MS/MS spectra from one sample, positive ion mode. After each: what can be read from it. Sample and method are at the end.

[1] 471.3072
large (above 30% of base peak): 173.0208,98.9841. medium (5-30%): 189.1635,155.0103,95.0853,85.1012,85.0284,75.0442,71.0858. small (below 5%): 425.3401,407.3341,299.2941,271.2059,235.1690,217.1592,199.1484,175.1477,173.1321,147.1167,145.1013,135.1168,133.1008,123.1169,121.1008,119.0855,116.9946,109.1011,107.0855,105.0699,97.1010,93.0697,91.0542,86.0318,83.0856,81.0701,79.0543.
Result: A weak lead: LPG O-16:0, C22H47O8P, [M+H]+. tR 5.7 min.
Assigned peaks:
  m/z 299.2941 C19H39O2+
  m/z 235.1690 C15H23O2+
  m/z 189.1635 C14H21+
  m/z 175.1477 C13H19+
  m/z 173.0208 C3H10O6P+
  m/z 155.0103 C3H8O5P+
  m/z 119.0855 C9H11+
  m/z 107.0855 C8H11+
  m/z 98.9841 H4O4P+
  m/z 95.0853 C7H11+
  m/z 85.1012 C6H13+
  m/z 85.0284 C4H5O2+
  m/z 81.0701 C6H9+
  m/z 75.0442 C3H7O2+
  m/z 71.0858 C5H11+

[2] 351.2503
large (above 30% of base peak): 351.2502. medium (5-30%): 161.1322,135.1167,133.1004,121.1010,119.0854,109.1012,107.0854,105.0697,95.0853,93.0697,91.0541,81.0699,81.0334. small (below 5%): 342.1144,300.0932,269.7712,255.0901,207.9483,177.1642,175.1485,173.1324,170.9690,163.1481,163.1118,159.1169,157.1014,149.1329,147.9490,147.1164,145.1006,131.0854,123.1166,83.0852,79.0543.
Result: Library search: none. Candidate ion formulas, none certain: C19H36NaO4+ (96% of fragment height). Fragments with one fitting formula: 149.1329 C11H17+, 147.1164 C11H15+, 145.1006 C11H13+, 131.0854 C10H11+, 119.0854 C9H11+, 109.1012 C8H13+, 107.0854 C8H11+, 105.0697 C8H9+, 95.0853 C7H11+, 93.0697 C7H9+, 91.0541 C7H7+, 83.0852 C6H11+, 81.0699 C6H9+, 81.0334 C5H5O+, 79.0543 C6H7+. tR 5.8 min.

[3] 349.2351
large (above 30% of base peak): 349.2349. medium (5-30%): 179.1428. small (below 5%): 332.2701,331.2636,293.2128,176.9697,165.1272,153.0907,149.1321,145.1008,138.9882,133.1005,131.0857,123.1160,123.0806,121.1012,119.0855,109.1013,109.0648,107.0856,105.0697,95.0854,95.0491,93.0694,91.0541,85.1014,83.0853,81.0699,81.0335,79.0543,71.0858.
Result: Tentative composition C19H34NaO4+. tR 5.9 min.
Assigned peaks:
  m/z 349.2349 C19H34NaO4+ (precursor)
  m/z 179.1428 C12H19O+
  m/z 165.1272 C11H17O+
  m/z 153.0907 C9H13O2+
  m/z 149.1321 C11H17+
  m/z 145.1008 C11H13+
  m/z 131.0857 C10H11+
  m/z 123.0806 C8H11O+
  m/z 119.0855 C9H11+
  m/z 109.1013 C8H13+
  m/z 109.0648 C7H9O+
  m/z 107.0856 C8H11+
  m/z 105.0697 C8H9+
  m/z 95.0854 C7H11+
  m/z 95.0491 C6H7O+
  m/z 93.0694 C7H9+
  m/z 91.0541 C7H7+
  m/z 85.1014 C6H13+
  m/z 83.0853 C6H11+
  m/z 81.0699 C6H9+
  m/z 81.0335 C5H5O+
  m/z 79.0543 C6H7+
  m/z 71.0858 C5H11+

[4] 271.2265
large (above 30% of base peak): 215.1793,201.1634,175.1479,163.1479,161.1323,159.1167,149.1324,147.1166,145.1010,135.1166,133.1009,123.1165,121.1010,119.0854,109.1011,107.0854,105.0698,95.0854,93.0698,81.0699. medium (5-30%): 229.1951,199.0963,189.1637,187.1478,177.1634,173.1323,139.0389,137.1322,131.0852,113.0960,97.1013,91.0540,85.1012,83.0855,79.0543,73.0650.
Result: Tentative composition C16H31O3+. tR 5.7 min.
Assigned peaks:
  m/z 201.1634 C15H21+ (loss of CH10O3)
  m/z 189.1637 C14H21+ (loss of C2H10O3)
  m/z 187.1478 C14H19+ (loss of C2H12O3)
  m/z 177.1634 C13H21+ (loss of C3H10O3)
  m/z 175.1479 C13H19+ (loss of C3H12O3)
  m/z 173.1323 C13H17+ (loss of C3H14O3)
  m/z 149.1324 C11H17+
  m/z 147.1166 C11H15+
  m/z 145.1010 C11H13+
  m/z 137.1322 C10H17+
  m/z 131.0852 C10H11+
  m/z 119.0854 C9H11+
  m/z 113.0960 C7H13O+
  m/z 109.1011 C8H13+
  m/z 107.0854 C8H11+
  m/z 105.0698 C8H9+
  m/z 97.1013 C7H13+
  m/z 95.0854 C7H11+
  m/z 93.0698 C7H9+
  m/z 91.0540 C7H7+
  m/z 85.1012 C6H13+
  m/z 83.0855 C6H11+
  m/z 81.0699 C6H9+
  m/z 79.0543 C6H7+
  m/z 73.0650 C4H9O+

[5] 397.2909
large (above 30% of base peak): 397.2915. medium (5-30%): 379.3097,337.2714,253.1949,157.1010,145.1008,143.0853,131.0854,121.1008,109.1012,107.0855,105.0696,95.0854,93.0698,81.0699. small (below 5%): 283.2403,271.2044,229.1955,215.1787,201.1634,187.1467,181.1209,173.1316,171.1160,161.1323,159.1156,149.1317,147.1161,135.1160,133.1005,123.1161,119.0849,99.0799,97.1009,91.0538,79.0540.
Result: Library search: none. Formula: undetermined. Fragments with one fitting formula: 161.1323 C12H17+, 157.1010 C12H13+, 145.1008 C11H13+, 143.0853 C11H11+, 131.0854 C10H11+, 119.0849 C9H11+, 109.1012 C8H13+, 107.0855 C8H11+, 105.0696 C8H9+, 99.0799 C6H11O+, 97.1009 C7H13+, 95.0854 C7H11+, 93.0698 C7H9+, 91.0538 C7H7+, 81.0699 C6H9+, 79.0540 C6H7+. tR 5.6 min.

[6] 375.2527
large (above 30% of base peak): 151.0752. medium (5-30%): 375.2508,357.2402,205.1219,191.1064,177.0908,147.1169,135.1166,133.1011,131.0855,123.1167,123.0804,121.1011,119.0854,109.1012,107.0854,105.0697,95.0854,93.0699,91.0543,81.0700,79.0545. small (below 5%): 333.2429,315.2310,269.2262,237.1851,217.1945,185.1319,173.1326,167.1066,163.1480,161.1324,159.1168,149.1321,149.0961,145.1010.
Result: Tentatively CC(=CCCC1(C)CCc2cc(O)c(C)c(C)c2O1)CCCC(C)C(=O)O or a related isomer (C23H34O4, [M+H]+). tR 6.1 min.
Assigned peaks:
  m/z 375.2508 C23H35O4+ (precursor)
  m/z 269.2262 C20H29+
  m/z 217.1945 C16H25+
  m/z 205.1219 C13H17O2+
  m/z 191.1064 C12H15O2+
  m/z 177.0908 C11H13O2+
  m/z 163.1480 C12H19+
  m/z 151.0752 C9H11O2+
  m/z 147.1169 C11H15+
  m/z 131.0855 C10H11+
  m/z 123.0804 C8H11O+
  m/z 119.0854 C9H11+
  m/z 109.1012 C8H13+
  m/z 107.0854 C8H11+
  m/z 105.0697 C8H9+
  m/z 95.0854 C7H11+
  m/z 93.0699 C7H9+
  m/z 91.0543 C7H7+
  m/z 81.0700 C6H9+
  m/z 79.0545 C6H7+
Candidates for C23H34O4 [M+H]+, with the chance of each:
  CC(=CCCC1(C)CCc2cc(O)c(C)c(C)c2O1)CCCC(C)C(=O)O (0.33)
  not listed (0.67)

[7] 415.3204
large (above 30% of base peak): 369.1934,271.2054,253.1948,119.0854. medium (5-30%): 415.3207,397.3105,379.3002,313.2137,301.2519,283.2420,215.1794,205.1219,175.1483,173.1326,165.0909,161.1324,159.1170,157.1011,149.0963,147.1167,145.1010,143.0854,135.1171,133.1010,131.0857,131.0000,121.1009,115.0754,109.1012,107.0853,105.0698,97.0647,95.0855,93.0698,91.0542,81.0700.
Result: Likely formula C27H42O3 ([M+H]+, ion C27H43O3+). tR 6.0 min.
Assigned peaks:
  m/z 415.3207 C27H43O3+ (precursor)
  m/z 397.3105 C27H41O2+ (loss of H2O)
  m/z 379.3002 C27H39O+ (loss of 2 H2O)
  m/z 301.2519 C21H33O+
  m/z 283.2420 C21H31+
  m/z 271.2054 C19H27O+
  m/z 253.1948 C19H25+
  m/z 215.1794 C16H23+
  m/z 205.1219 C13H17O2+
  m/z 175.1483 C13H19+
  m/z 173.1326 C13H17+
  m/z 165.0909 C10H13O2+
  m/z 161.1324 C12H17+
  m/z 159.1170 C12H15+
  m/z 157.1011 C12H13+
  m/z 149.0963 C10H13O+
  m/z 147.1167 C11H15+
  m/z 145.1010 C11H13+
  m/z 143.0854 C11H11+
  m/z 131.0857 C10H11+
  m/z 119.0854 C9H11+
  m/z 115.0754 C6H11O2+
  m/z 109.1012 C8H13+
  m/z 107.0853 C8H11+
  m/z 105.0698 C8H9+
  m/z 97.0647 C6H9O+
  m/z 95.0855 C7H11+
  m/z 93.0698 C7H9+
  m/z 91.0542 C7H7+
  m/z 81.0700 C6H9+
Candidates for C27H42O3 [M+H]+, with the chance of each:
  Smilagenone, CC1CCC2(OC1)OC1CC3C4CCC5CC(=O)CCC5(C)C4CCC3(C)C1C2C (0.14)
  CC1CCC2(OC1)OC1C(=O)C3C4CCC5CCCCC5(C)C4CCC3(C)C1C2C (0.06)
  CC1CCC2(OC1)OC1CC3C4CC(O)C5CC=CCC5(C)C4CCC3(C)C1C2C (0.04)
  CC1CCC2(OC1)OC1CC3C4CCC5CCCCC5(C)C4C(=O)CC3(C)C1C2C (0.04)
  not listed (0.72)

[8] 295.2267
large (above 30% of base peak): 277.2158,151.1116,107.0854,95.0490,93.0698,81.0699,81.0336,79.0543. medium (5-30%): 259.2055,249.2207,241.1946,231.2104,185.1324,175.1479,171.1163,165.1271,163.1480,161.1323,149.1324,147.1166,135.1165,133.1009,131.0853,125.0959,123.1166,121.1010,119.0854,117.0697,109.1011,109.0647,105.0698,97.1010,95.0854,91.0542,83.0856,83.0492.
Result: Likely the lipid FA 18:3;O (C18H30O3, [M+H]+). tR 6.1 min.
Assigned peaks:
  m/z 277.2158 C18H29O2+ (loss of H2O)
  m/z 259.2055 C18H27O+ (loss of 2 H2O)
  m/z 249.2207 C17H29O+ (loss of CH2O2)
  m/z 241.1946 C18H25+ (loss of 3 H2O)
  m/z 231.2104 C17H27+ (loss of CH2O2 + H2O)
  m/z 175.1479 C13H19+
  m/z 165.1271 C11H17O+
  m/z 163.1480 C12H19+
  m/z 161.1323 C12H17+
  m/z 151.1116 C10H15O+
  m/z 149.1324 C11H17+
  m/z 147.1166 C11H15+
  m/z 131.0853 C10H11+
  m/z 125.0959 C8H13O+
  m/z 119.0854 C9H11+
  m/z 117.0697 C9H9+
  m/z 109.1011 C8H13+
  m/z 109.0647 C7H9O+
  m/z 107.0854 C8H11+
  m/z 105.0698 C8H9+
  m/z 97.1010 C7H13+
  m/z 95.0854 C7H11+
  m/z 95.0490 C6H7O+
  m/z 93.0698 C7H9+
  m/z 91.0542 C7H7+
  m/z 83.0856 C6H11+
  m/z 83.0492 C5H7O+
  m/z 81.0699 C6H9+
  m/z 81.0336 C5H5O+
  m/z 79.0543 C6H7+

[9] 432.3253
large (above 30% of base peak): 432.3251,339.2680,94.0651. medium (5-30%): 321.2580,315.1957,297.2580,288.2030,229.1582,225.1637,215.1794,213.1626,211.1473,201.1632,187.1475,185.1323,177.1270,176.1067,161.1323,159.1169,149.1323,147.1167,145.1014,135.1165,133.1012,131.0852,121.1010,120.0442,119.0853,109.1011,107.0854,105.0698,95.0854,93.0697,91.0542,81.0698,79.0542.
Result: Tentative composition C30H42NO+. Another ion of the same compound would help confirm this. tR 6.1 min.
Assigned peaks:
  m/z 432.3251 C30H42NO+ (precursor)
  m/z 339.2680 C24H35O+ (loss of C6H7N)
  m/z 321.2580 C24H33+
  m/z 297.2580 C22H33+
  m/z 229.1582 C16H21O+
  m/z 225.1637 C17H21+
  m/z 215.1794 C16H23+
  m/z 213.1626 C16H21+
  m/z 211.1473 C16H19+
  m/z 201.1632 C15H21+
  m/z 187.1475 C14H19+
  m/z 185.1323 C14H17+
  m/z 177.1270 C12H17O+
  m/z 176.1067 C11H14NO+
  m/z 161.1323 C12H17+
  m/z 159.1169 C12H15+
  m/z 149.1323 C11H17+
  m/z 147.1167 C11H15+
  m/z 145.1014 C11H13+
  m/z 131.0852 C10H11+
  m/z 120.0442 C7H6NO+
  m/z 119.0853 C9H11+
  m/z 109.1011 C8H13+
  m/z 107.0854 C8H11+
  m/z 105.0698 C8H9+
  m/z 95.0854 C7H11+
  m/z 94.0651 C6H8N+
  m/z 93.0697 C7H9+
  m/z 91.0542 C7H7+
  m/z 81.0698 C6H9+
  m/z 79.0542 C6H7+

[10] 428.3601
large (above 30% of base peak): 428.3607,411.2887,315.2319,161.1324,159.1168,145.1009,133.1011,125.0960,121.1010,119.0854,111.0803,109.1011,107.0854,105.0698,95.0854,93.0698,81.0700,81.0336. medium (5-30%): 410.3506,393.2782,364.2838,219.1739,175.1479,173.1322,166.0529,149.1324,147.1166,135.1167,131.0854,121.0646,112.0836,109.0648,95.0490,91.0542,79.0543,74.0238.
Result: Tentative composition C29H47O2+. The selected precursor is its M+1 isotope peak. tR 5.8 min.

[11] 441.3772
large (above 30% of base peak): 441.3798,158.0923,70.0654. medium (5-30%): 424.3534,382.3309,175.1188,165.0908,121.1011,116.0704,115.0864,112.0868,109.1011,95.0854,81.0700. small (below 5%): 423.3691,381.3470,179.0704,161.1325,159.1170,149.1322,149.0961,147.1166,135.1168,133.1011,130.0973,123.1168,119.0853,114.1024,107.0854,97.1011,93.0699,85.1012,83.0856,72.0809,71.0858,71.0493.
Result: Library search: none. Formula: undetermined. Fragments with one fitting formula: 161.1325 C12H17+, 159.1170 C12H15+, 158.0923 C6H12N3O2+, 149.1322 C11H17+, 149.0961 C10H13O+, 147.1166 C11H15+, 130.0973 C5H12N3O+, 119.0853 C9H11+, 116.0704 C5H10NO2+, 115.0864 C5H11N2O+, 114.1024 C5H12N3+, 112.0868 C5H10N3+, 109.1011 C8H13+, 107.0854 C8H11+, 97.1011 C7H13+, 95.0854 C7H11+, 93.0699 C7H9+, 85.1012 C6H13+, 83.0856 C6H11+, 81.0700 C6H9+, 72.0809 C4H10N+, 71.0858 C5H11+, 71.0493 C4H7O+, 70.0654 C4H8N+. tR 6.3 min.

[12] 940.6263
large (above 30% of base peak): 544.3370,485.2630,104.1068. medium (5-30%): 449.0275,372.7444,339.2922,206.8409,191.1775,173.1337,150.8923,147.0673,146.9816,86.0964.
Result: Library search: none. Formula: undetermined. Fragments with one fitting formula: 104.1068 C5H14NO+, 86.0964 C5H12N+. tR 5.7 min.

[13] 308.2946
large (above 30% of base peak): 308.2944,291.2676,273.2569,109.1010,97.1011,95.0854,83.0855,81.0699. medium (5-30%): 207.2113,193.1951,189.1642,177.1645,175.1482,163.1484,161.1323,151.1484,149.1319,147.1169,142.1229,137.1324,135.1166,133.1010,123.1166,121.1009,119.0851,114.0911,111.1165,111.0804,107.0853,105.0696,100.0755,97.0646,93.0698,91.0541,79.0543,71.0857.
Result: A weak lead: FA 20:2 amide, C20H37NO, [M+H]+. tR 6.2 min.
Assigned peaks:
  m/z 308.2944 C20H38NO+ (precursor)
  m/z 291.2676 C20H35O+ (loss of NH3)
  m/z 273.2569 C20H33+ (loss of H2O + NH3)
  m/z 207.2113 C15H27+
  m/z 193.1951 C14H25+
  m/z 177.1645 C13H21+
  m/z 163.1484 C12H19+
  m/z 161.1323 C12H17+
  m/z 151.1484 C11H19+
  m/z 149.1319 C11H17+
  m/z 147.1169 C11H15+
  m/z 142.1229 C8H16NO+
  m/z 137.1324 C10H17+
  m/z 119.0851 C9H11+
  m/z 114.0911 C6H12NO+
  m/z 111.1165 C8H15+
  m/z 111.0804 C7H11O+
  m/z 109.1010 C8H13+
  m/z 107.0853 C8H11+
  m/z 105.0696 C8H9+
  m/z 100.0755 C5H10NO+
  m/z 97.1011 C7H13+
  m/z 97.0646 C6H9O+
  m/z 95.0854 C7H11+
  m/z 93.0698 C7H9+
  m/z 91.0541 C7H7+
  m/z 83.0855 C6H11+
  m/z 81.0699 C6H9+
  m/z 79.0543 C6H7+
  m/z 71.0857 C5H11+

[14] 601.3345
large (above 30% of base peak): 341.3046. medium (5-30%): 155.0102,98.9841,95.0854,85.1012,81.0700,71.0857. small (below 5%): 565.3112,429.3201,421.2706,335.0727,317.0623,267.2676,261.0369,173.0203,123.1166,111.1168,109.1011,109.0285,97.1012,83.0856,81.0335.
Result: A weak lead: LPI 18:0, C27H53O12P, [M+H]+. tR 6.0 min.
Assigned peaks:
  m/z 341.3046 C21H41O3+
  m/z 155.0102 C3H8O5P+
  m/z 109.1011 C8H13+
  m/z 98.9841 H4O4P+
  m/z 95.0854 C7H11+
  m/z 85.1012 C6H13+
  m/z 81.0700 C6H9+
  m/z 71.0857 C5H11+

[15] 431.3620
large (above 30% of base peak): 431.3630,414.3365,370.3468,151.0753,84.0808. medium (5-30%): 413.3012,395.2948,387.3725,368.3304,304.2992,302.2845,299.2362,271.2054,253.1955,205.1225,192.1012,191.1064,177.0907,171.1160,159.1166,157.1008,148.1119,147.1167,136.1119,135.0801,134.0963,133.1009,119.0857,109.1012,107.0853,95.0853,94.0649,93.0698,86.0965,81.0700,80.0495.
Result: Tentative composition C27H47N2O2+. tR 6.3 min.
Assigned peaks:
  m/z 431.3630 C27H47N2O2+ (precursor)
  m/z 414.3365 C27H44NO2+ (loss of NH3)
  m/z 387.3725 C26H47N2+ (loss of CO2)
  m/z 370.3468 C26H44N+ (loss of CH3NO2)
  m/z 368.3304 C26H42N+ (loss of CH5NO2)
  m/z 304.2992 C21H38N+
  m/z 302.2845 C21H36N+
  m/z 299.2362 C21H31O+
  m/z 271.2054 C19H27O+
  m/z 205.1225 C13H17O2+
  m/z 192.1012 C11H14NO2+
  m/z 191.1064 C12H15O2+
  m/z 177.0907 C11H13O2+
  m/z 171.1160 C13H15+
  m/z 159.1166 C12H15+
  m/z 157.1008 C12H13+
  m/z 151.0753 C9H11O2+
  m/z 148.1119 C10H14N+
  m/z 147.1167 C11H15+
  m/z 136.1119 C9H14N+
  m/z 135.0801 C9H11O+
  m/z 134.0963 C9H12N+
  m/z 119.0857 C9H11+
  m/z 109.1012 C8H13+
  m/z 107.0853 C8H11+
  m/z 95.0853 C7H11+
  m/z 94.0649 C6H8N+
  m/z 93.0698 C7H9+
  m/z 86.0965 C5H12N+
  m/z 84.0808 C5H10N+
  m/z 81.0700 C6H9+
  m/z 80.0495 C5H6N+

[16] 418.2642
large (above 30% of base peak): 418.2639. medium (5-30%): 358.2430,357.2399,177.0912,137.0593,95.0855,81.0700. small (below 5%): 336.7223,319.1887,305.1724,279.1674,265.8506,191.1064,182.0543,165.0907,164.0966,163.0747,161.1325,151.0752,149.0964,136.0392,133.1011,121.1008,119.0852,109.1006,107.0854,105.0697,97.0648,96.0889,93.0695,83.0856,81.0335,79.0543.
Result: Likely formula C23H38O5 ([M+Na]+, ion C23H38NaO5+). The selected precursor is its M+1 isotope peak. tR 5.9 min.

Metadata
The study covers: Homo sapiens, Solanum lycopersicum
Acquired on: Q Exactive
Extract: 70/30 methanol/water, SPE
Method: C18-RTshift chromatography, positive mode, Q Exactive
Material: mixture of extracts
Group: mixture percent fecal 1_fecal 2_tomato_serum: 75_0_0_25
Study: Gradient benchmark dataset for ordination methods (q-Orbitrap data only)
